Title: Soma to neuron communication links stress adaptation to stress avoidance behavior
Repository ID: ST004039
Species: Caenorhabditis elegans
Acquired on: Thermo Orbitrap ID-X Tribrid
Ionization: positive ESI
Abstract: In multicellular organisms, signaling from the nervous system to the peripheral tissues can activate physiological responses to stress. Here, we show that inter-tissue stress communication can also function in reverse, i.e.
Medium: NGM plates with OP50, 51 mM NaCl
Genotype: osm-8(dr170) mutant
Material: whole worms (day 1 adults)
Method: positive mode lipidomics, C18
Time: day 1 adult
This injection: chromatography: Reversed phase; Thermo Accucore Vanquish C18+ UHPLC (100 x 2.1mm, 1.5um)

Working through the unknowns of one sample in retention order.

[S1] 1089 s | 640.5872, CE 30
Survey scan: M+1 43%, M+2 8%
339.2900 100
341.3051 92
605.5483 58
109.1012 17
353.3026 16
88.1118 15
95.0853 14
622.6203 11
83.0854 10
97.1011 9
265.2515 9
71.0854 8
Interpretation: Precursor loses H2O + NH3 to 605.5483. Composition C39H78NO5+; not identified further. Likely class: Glycerolipids.

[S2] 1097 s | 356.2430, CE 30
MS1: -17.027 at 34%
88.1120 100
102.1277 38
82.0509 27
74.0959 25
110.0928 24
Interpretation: Tentative composition C19H34NO5+.

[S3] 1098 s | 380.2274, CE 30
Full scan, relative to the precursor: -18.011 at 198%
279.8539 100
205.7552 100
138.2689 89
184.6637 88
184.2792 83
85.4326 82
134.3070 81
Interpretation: Tentative composition C17H34NO8+. This ion alone may not settle the call. Some main peaks are unassigned, so the spectrum may be mixed.

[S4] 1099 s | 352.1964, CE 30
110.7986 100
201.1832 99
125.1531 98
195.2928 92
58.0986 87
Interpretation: Tentative composition C15H30NO8+. This ion alone may not settle the call. Some main peaks are unassigned, so the spectrum may be mixed. The spectrum may be mixed.

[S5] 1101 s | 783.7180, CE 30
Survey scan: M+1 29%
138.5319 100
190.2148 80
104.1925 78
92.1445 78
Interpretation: Tentative composition C47H95N2O6+. This ion alone may not settle the call. Some main peaks are unassigned, so the spectrum may be mixed.

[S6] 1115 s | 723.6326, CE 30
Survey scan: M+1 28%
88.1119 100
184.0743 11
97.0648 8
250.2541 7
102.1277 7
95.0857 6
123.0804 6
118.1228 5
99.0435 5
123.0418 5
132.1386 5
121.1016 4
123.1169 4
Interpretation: Low-mass fragments fit 102.1277 C6H16N+, 97.0648 C6H9O+, 88.1119 C5H14N+. No confident formula. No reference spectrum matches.

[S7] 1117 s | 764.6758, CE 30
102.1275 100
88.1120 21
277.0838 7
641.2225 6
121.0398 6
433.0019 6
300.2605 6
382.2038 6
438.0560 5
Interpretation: Tentative composition C47H90NO6+. The spectrum may be mixed.

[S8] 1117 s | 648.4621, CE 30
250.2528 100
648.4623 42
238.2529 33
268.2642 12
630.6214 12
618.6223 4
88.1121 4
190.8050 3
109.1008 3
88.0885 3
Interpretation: Composition C42H64O3P+; not identified further. What was isolated is the M+1 isotope of that ion. The spectrum may be mixed.

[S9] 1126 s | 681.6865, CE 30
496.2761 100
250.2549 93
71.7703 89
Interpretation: Composition C43H89N2O3+; not identified further. This scan alone may not settle the call. The spectrum may be mixed.

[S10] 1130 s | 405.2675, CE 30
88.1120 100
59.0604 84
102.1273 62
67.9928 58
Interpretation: Tentative composition C20H38NO7+. What was isolated is the M+1 isotope of that ion. The spectrum may be mixed.

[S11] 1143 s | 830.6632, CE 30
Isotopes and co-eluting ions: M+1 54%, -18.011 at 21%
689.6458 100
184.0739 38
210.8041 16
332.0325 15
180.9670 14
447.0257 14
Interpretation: Composition C47H93NO8P+; not identified further.

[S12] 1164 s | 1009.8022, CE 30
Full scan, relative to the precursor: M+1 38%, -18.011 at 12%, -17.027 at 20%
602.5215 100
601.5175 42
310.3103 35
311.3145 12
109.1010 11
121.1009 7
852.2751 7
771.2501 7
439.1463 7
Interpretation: Composition C59H111NO9P+; not identified further. What was isolated is the M+1 isotope of that ion.

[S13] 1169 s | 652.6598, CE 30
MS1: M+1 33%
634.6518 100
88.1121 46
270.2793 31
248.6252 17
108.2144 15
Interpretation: Composition C42H86NO3+; not identified further.

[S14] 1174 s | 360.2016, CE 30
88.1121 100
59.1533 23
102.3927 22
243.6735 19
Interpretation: Tentative composition C17H30NO7+. This ion alone may not settle the call. The spectrum may be mixed.

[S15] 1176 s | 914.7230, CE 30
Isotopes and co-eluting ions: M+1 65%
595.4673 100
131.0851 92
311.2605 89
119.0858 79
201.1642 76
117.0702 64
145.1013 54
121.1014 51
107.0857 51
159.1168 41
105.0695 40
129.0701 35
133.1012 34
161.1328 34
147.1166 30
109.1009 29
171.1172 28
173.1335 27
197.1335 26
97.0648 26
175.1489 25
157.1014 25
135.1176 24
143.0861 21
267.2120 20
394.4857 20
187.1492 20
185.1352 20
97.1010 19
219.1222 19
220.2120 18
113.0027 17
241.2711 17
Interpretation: Composition C59H96NO6+; not identified further. Likely class: Glycerolipids.
